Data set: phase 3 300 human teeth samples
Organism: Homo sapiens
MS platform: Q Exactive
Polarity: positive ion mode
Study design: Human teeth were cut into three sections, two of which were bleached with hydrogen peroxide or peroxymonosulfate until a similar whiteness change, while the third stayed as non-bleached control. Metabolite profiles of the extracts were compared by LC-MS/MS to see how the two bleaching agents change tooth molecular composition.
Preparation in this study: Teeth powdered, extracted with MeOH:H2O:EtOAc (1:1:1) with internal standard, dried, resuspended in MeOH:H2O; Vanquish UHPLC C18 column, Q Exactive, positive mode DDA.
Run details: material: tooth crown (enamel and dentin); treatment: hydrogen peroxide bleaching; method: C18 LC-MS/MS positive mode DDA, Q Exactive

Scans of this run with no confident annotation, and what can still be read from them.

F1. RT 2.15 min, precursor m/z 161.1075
very strong [60-100%]: [105.034]
strong [25-60%]: [105.070 [C8H9+ (C2H4N2 lost)], 120.081 [C8H10N+ (C2H3N lost)], 136.076]
medium [5-25%]: [80.050 [C5H6N+ (C5H7N lost)], 91.054 [C7H7+ (C3H6N2 lost)], 94.065 [C6H8N+ (C4H5N lost)], 107.060 [C6H7N2+ (C4H6 lost)], 118.065 [C8H8N+ (C2H5N lost)], 121.076 [C7H9N2+ (C3H4 lost)], 121.084, 122.097 [C8H12N+ (C2HN lost)], 135.092 [C8H11N2+ (C2H2 lost)], 146.061]
Best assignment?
Ion formula probably C10H13N2+.

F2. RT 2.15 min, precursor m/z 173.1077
very strong [60-100%]: [82.029, 132.081 [C9H10N+ (C2H3N lost)], 148.076, 158.097]
strong [25-60%]: [58.066 [C3H8N+ (C8H5N lost)], 90.112, 91.054 [C7H7+ (C4H6N2 lost)], 95.060 [C5H7N2+ (C6H6 lost)], 97.065, 119.061 [C7H7N2+ (C4H6 lost)], 120.081 [C8H10N+ (C3H3N lost)], 133.076 [C8H9N2+ (C3H4 lost)], 147.093 [C9H11N2+ (C2H2 lost)], 160.100 [C10H12N2+•]]
Annotation?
Ion formula probably C11H13N2+. This scan alone may not settle the call.

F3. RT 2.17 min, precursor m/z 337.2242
very strong [60-100%]: [70.065 [C4H8N+], 129.103 [C6H13N2O+]]
strong [25-60%]: [183.150 [C10H19N2O+ (C7H10N2O2 lost)]]
medium [5-25%]: [72.081 [C4H10N+], 86.097 [C5H12N+], 211.144 [C11H19N2O2+ (C6H10N2O lost)], 252.171 [C13H22N3O2+ (C4H7NO lost)]]
weak [0-5%]: [71.069, 84.081 [C5H10N+], 130.106, 143.118, 165.102 [C9H13N2O+ (C8H16N2O2 lost)], 184.153, 242.187]
Annotation?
Ion formula probably C17H29N4O3+. Another ion of the same compound would help confirm this.

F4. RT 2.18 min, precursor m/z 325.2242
very strong [60-100%]: [70.066 [C4H8N+], 169.134 [C9H17N2O+ (C7H12N2O2 lost)]]
medium [5-25%]: [72.081 [C4H10N+], 86.097 [C5H12N+], 115.087 [C5H11N2O+], 129.103 [C6H13N2O+ (C10H16N2O2 lost)], 157.097 [C7H13N2O2+ (C9H16N2O lost)], 170.137, 183.150 [C10H19N2O+ (C6H10N2O2 lost)], 193.097 [C10H13N2O2+ (C6H16N2O lost)], 197.129 [C10H17N2O2+ (C6H12N2O lost)], 254.150 [C12H20N3O3+ (C4H9N lost)]]
weak [0-5%]: [228.171 [C11H22N3O2+ (C5H7NO lost)], 238.156 [C12H20N3O2+ (C4H9NO lost)]]
What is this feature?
Likely formula C16H28N4O3 ([M+H]+, ion C16H29N4O3+).

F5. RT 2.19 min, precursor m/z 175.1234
very strong [60-100%]: [175.123 [C11H15N2+ precursor]]
weak [0-5%]: [82.066 [C5H8N+ (C6H7N lost)], 107.061 [C6H7N2+ (C5H8 lost)], 108.080 [C7H10N+ (C4H5N lost)], 118.065 [C8H8N+ (C3H7N lost)], 121.076 [C7H9N2+ (C4H6 lost)], 131.086 [C10H11+ (CH4N2 lost)], 132.081 [C9H10N+ (C2H5N lost)], 135.091 [C8H11N2+ (C3H4 lost)], 147.091, 148.076, 158.060, 159.092 [C10H11N2+ (CH4 lost)], 160.099 [C10H12N2+•]]
Annotation?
Ion formula probably C11H15N2+.
Chance of each structure for C11H14N2 [M+H]+: C=C(C)C1Cc2ncnc(C)c2C1 (0.08); 4-(4,5-dimethyl-2,3-dihydropyrrol-1-yl)pyridine, CC1=C(C)N(c2ccncc2)CC1 (0.04); other (0.88)

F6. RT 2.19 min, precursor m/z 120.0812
very strong [60-100%]: [120.081 [C8H10N+ precursor]]
strong [25-60%]: [103.055 [C8H7+ (NH3 lost)]]
medium [5-25%]: [93.070 [C7H9+ (HCN lost)]]
What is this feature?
Composition C8H10N+; not identified further. This scan alone may not settle the call.

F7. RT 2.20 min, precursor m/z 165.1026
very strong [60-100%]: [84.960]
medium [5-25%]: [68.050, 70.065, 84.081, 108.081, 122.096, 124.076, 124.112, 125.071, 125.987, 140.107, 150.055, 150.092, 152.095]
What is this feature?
Ion formula probably C9H13N2O+. This scan alone may not settle the call. Some main peaks are unassigned, so the spectrum may be mixed.

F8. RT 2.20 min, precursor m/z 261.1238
very strong [60-100%]: [120.081 [C8H10N+ (C6H7NO3 lost)]]
strong [25-60%]: [86.060 [C4H8NO+ (C10H9NO2 lost)], 215.118 [C13H15N2O+ (CH2O2 lost)], 261.123 [C14H17N2O3+ precursor]]
medium [5-25%]: [68.050 [C4H6N+ (C10H11NO3 lost)], 70.065 [C4H8N+ (C10H9NO3 lost)], 169.087 [C9H13O3+ (C5H4N2 lost)], 187.124 [C12H15N2+ (C2H2O3 lost)], 233.129 [C13H17N2O2+ (CO lost)], 243.112]
weak [0-5%]: [121.084, 147.044, 170.096 [C12H12N+ (C2H5NO3 lost)], 216.121]
What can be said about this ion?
[M+H]+ of C14H16N2O3; probably cyclo(-L-Phe-D-6-Hyp), O=C1C(Cc2ccccc2)N=C(O)C2(O)CCCN12 or a near isomer.
Chance of each structure for C14H16N2O3 [M+H]+: cyclo(-L-Phe-D-6-Hyp), O=C1C(Cc2ccccc2)N=C(O)C2(O)CCCN12 (0.15); cyclo(Phe-4-Hyp), O=C1C(Cc2ccccc2)N=C(O)C2CC(O)CN12 (0.15); 3S-hydroxylcyclo(S-Pro-S-Phe), O=C1NC(Cc2ccccc2)C(=O)N2C(O)CCC12 (0.08); other (0.62)

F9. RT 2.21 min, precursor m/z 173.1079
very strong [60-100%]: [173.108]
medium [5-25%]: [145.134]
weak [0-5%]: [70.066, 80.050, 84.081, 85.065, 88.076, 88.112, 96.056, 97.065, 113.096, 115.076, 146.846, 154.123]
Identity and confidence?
Ion formula probably C11H13N2+. This scan alone may not settle the call.

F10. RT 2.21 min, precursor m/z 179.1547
very strong [60-100%]: [179.155 [C11H19N2+ precursor]]
medium [5-25%]: [162.128 [C11H16N+ (NH3 lost)]]
weak [0-5%]: [95.061 [C5H7N2+ (C6H12 lost)], 105.034, 108.081 [C7H10N+ (C4H9N lost)], 110.060, 134.096 [C9H12N+ (C2H7N lost)], 136.076, 137.072, 147.044, 148.048, 161.107, 162.055, 162.091]
Annotation?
Ion formula probably C11H19N2+.

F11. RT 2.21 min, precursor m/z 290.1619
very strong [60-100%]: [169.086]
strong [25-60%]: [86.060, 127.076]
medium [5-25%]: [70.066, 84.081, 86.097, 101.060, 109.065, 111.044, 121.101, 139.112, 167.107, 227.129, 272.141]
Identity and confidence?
Low-mass fragments fit 139.112 C9H15O+, 127.076 C7H11O2+, 121.101 C9H13+, 111.044 C6H7O2+, 109.065 C7H9O+, 101.060 C5H9O2+, 86.097 C5H12N+, 86.060 C4H8NO+, 84.081 C5H10N+, 70.066 C4H8N+.

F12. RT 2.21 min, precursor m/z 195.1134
very strong [60-100%]: [165.103 [C9H13N2O+ (CH2O lost)]]
strong [25-60%]: [70.066 [C4H8N+ (C6H7NO2 lost)], 83.050 [C5H7O+ (C5H8N2O lost)], 84.045 [C4H6NO+ (C6H9NO lost)], 84.081 [C5H10N+ (C5H5NO2 lost)], 86.097 [C5H12N+ (C5H3NO2 lost)], 137.108 [C8H13N2+ (C2H2O2 lost)], 138.092 [C8H12NO+ (C2H3NO lost)], 152.107 [C9H14NO+ (HNCO lost)], 178.087 [C10H12NO2+ (NH3 lost)], 179.119, 180.102]
medium [5-25%]: [150.092 [C9H12NO+ (CH3NO lost)], 155.118]
Identity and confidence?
Ion formula probably C10H15N2O2+. This scan alone may not settle the call.

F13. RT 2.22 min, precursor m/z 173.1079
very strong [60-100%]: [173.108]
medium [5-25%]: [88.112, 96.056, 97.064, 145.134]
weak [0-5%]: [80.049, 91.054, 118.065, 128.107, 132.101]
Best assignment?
Ion formula probably C11H13N2+. This scan alone may not settle the call.

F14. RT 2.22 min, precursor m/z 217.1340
very strong [60-100%]: [217.133 [C13H17N2O+ precursor]]
medium [5-25%]: [70.066 [C4H8N+ (C9H9NO lost)], 199.124 [C13H15N2+ (H2O lost)], 200.106]
weak [0-5%]: [97.064 [C6H9O+ (C7H8N2 lost)], 111.044, 120.081 [C8H10N+ (C5H7NO lost)], 123.080 [C8H11O+ (C5H6N2 lost)], 137.108 [C8H13N2+ (C5H4O lost)], 149.107 [C9H13N2+ (C4H4O lost)], 175.086 [C10H11N2O+ (C3H6 lost)], 183.102, 185.107 [C12H13N2+ (CH4O lost)], 199.086]
Best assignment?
Likely formula C13H16N2O ([M+H]+, ion C13H17N2O+).

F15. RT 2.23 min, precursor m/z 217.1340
very strong [60-100%]: [202.122]
strong [25-60%]: [70.065 [C4H8N+ (C9H9NO lost)], 84.081 [C5H10N+ (C8H7NO lost)], 201.102 [C12H13N2O+ (CH4 lost)]]
medium [5-25%]: [109.077 [C6H9N2+ (C7H8O lost)], 115.076, 120.082 [C8H10N+ (C5H7NO lost)], 136.077 [C8H10NO+ (C5H7N lost)], 174.092 [C11H12NO+ (C2H5N lost)], 175.088 [C10H11N2O+ (C3H6 lost)], 183.102, 191.119 [C11H15N2O+ (C2H2 lost)], 201.139, 203.083]
Annotation?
Ion formula probably C13H17N2O+. This scan alone may not settle the call.

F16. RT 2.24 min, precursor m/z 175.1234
very strong [60-100%]: [175.123 [C11H15N2+ precursor]]
weak [0-5%]: [86.097 [C5H12N+ (C6H3N lost)], 91.054 [C7H7+ (C4H8N2 lost)], 94.029, 96.056, 97.065, 106.065 [C7H8N+ (C4H7N lost)], 108.081 [C7H10N+ (C4H5N lost)], 128.107, 130.066 [C9H8N+ (C2H7N lost)], 132.069 [C8H8N2+•], 132.081 [C9H10N+ (C2H5N lost)], 158.097 [C11H12N+ (NH3 lost)], 160.100 [C10H12N2+•]]
Annotation?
Composition C11H15N2+; not identified further.
Chance of each structure for C11H16N2O [M+H-H2O]+: tocainide, Cc1cccc(C)c1NC(=O)C(C)N (0.15); other (0.85)

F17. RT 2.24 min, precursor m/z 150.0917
very strong [60-100%]: [150.092 [C9H12NO+ precursor]]
strong [25-60%]: [91.054 [C7H7+ (C2H5NO lost)]]
medium [5-25%]: [106.065 [C7H8N+ (C2H4O lost)], 128.020]
weak [0-5%]: [58.029 [C2H4NO+ (C7H8 lost)], 95.061, 100.025, 105.034 [C7H5O+ (C2H7N lost)], 108.081 [C7H10N+ (C2H2O lost)], 109.076, 110.009, 123.081 [C8H11O+ (HCN lost)], 123.092, 132.081 [C9H10N+ (H2O lost)]]
What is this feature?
Likely formula C9H11NO ([M+H]+, ion C9H12NO+). Class: Benzene and substituted derivatives.
Chance of each structure for C9H11NO [M+H]+: N-Methyl-2-phenylacetamide, CNC(=O)Cc1ccccc1 (0.14); N-benzylacetamide, CC(=O)NCc1ccccc1 (0.07); other (0.79)

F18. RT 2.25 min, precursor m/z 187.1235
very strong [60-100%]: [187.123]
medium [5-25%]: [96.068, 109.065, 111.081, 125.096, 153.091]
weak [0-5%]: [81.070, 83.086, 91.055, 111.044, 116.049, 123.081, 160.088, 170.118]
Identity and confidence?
Low-mass fragments fit 91.055 C7H7+, 83.086 C6H11+, 81.070 C6H9+.

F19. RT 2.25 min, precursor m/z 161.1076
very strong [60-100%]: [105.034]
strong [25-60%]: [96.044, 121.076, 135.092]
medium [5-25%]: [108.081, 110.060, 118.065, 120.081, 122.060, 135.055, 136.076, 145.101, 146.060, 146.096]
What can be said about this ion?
Ion formula probably C10H13N2+. This scan alone may not settle the call. Some main peaks are unassigned, so the spectrum may be mixed.

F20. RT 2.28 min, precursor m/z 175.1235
very strong [60-100%]: [148.112 [C10H14N+ (HCN lost)], 160.112]
strong [25-60%]: [120.081 [C8H10N+ (C3H5N lost)], 132.081 [C9H10N+ (C2H5N lost)], 134.097 [C9H12N+ (C2H3N lost)], 136.075, 149.071, 149.108 [C9H13N2+ (C2H2 lost)], 150.091, 158.097 [C11H12N+ (NH3 lost)], 160.076]
medium [5-25%]: [108.045, 122.096 [C8H12N+ (C3H3N lost)], 136.967]
Which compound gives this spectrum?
Composition C11H15N2+; not identified further.

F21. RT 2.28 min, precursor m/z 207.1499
very strong [60-100%]: [70.066 [C4H8N+ (C8H11NO lost)]]
strong [25-60%]: [84.081 [C5H10N+ (C7H9NO lost)], 110.060 [C6H8NO+ (C6H11N lost)], 150.092 [C9H12NO+ (C3H7N lost)], 163.087 [C9H11N2O+ (C3H8 lost)], 164.107 [C10H14NO+ (C2H5N lost)], 191.118 [C11H15N2O+ (CH4 lost)], 192.101]
medium [5-25%]: [124.076 [C7H10NO+ (C5H9N lost)], 138.055, 149.107 [C9H13N2+ (C3H6O lost)], 191.082, 191.156, 192.138]
Which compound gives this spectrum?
Ion formula probably C12H19N2O+. This scan alone may not settle the call.

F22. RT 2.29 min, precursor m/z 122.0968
very strong [60-100%]: [122.097 [C8H12N+ precursor]]
medium [5-25%]: [93.058 [C6H7N+•], 94.065 [C6H8N+ (C2H4 lost)]]
weak [0-5%]: [67.055 [C5H7+ (C3H5N lost)], 80.050 [C5H6N+ (C3H6 lost)], 107.073 [C7H9N+•], 113.939]
Which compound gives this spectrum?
Likely formula C8H11N ([M+H]+, ion C8H12N+).
Chance of each structure for C8H11N [M+H]+: N-ethylaniline, CCNc1ccccc1 (0.15); 4-ethylaniline, CCc1ccc(N)cc1 (0.08); other (0.77)

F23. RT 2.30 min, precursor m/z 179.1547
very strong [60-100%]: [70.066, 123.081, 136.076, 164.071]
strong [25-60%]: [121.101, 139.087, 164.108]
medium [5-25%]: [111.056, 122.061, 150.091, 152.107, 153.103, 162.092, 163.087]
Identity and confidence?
Composition C11H19N2+; not identified further. This scan alone may not settle the call. Some main peaks are unassigned, so the spectrum may be mixed.

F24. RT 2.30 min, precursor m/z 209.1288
very strong [60-100%]: [72.081 [C4H10N+ (C7H7NO2 lost)], 94.029 [C5H4NO+ (C6H13NO lost)], 112.040 [C5H6NO2+ (C6H11N lost)], 149.060 [C9H9O2+ (C2H8N2 lost)]]
strong [25-60%]: [70.066 [C4H8N+ (C7H9NO2 lost)], 86.097 [C5H12N+ (C6H5NO2 lost)], 100.076 [C5H10NO+ (C6H7NO lost)], 105.034 [C7H5O+ (C4H12N2O lost)], 118.086 [C5H12NO2+ (C6H5N lost)], 138.055 [C7H8NO2+ (C4H9N lost)], 152.107 [C9H14NO+ (C2H3NO lost)], 193.098 [C10H13N2O2+ (CH4 lost)], 193.134, 194.118]
What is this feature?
Ion formula probably C11H17N2O2+.

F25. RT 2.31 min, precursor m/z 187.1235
very strong [60-100%]: [105.070 [C8H9+ (C4H6N2 lost)], 187.124 [C12H15N2+ precursor]]
medium [5-25%]: [84.056, 86.096, 111.081, 125.097, 153.091]
weak [0-5%]: [69.070 [C5H9+ (C7H6N2 lost)], 91.054 [C7H7+ (C5H8N2 lost)], 93.070 [C7H9+ (C5H6N2 lost)], 109.065, 128.107, 130.114, 142.123]
What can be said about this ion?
Ion formula probably C12H15N2+.

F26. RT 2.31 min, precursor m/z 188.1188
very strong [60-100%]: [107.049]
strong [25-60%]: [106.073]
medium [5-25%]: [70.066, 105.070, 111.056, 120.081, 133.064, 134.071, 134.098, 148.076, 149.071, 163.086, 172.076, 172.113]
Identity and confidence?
Low-mass fragments fit 134.071 C7H8N3+, 120.081 C8H10N+, 105.070 C8H9+, 70.066 C4H8N+.

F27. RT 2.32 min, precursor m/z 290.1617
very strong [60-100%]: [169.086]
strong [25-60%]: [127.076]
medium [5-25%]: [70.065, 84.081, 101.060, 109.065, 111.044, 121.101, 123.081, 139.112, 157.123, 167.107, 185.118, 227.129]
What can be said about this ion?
Low-mass fragments fit 167.107 C10H15O2+, 157.123 C9H17O2+, 139.112 C9H15O+, 127.076 C7H11O2+, 123.081 C8H11O+, 121.101 C9H13+, 111.044 C6H7O2+, 109.065 C7H9O+, 101.060 C5H9O2+, 84.081 C5H10N+, 70.065 C4H8N+.

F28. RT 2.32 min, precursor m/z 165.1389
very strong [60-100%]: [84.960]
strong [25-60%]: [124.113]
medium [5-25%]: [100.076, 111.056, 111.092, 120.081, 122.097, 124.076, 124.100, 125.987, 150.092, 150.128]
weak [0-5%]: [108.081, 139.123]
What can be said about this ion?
Ion formula probably C10H17N2+. This scan alone may not settle the call. Some main peaks are unassigned, so the spectrum may be mixed.

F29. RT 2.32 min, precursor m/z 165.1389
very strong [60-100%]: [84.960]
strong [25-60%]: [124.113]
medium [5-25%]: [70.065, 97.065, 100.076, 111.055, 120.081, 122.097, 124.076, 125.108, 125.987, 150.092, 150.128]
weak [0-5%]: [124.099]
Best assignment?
Ion formula probably C10H17N2+. This scan alone may not settle the call. Some main peaks are unassigned, so the spectrum may be mixed.
